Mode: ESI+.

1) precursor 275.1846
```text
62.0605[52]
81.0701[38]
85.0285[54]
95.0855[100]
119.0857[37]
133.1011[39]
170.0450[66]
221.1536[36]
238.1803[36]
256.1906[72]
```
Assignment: Ion formula probably C14H27O5+. tR 3.0 min.

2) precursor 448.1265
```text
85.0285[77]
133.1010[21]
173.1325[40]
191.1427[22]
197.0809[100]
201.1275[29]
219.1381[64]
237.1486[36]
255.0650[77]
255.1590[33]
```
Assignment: Ranked ion formulas (unconfirmed): C18H26NO10S+ (score 0.36, explains 96%). Fragments with one fitting formula: 173.1325 C13H17+, 133.1010 C10H13+, 85.0285 C4H5O2+. tR 3.0 min.

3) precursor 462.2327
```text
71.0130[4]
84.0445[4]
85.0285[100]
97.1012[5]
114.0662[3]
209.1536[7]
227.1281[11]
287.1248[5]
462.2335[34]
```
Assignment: Ion formula probably C21H36NO10+. tR 3.0 min.

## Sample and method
Species: Homo sapiens
Mass spectrometer: Q Exactive
Clinical group: no diabetes, overweight
Material: urine
Method: C18 RP-UHPLC, positive mode, Q Exactive
Study: IIN - Seed Urine Data
Accession: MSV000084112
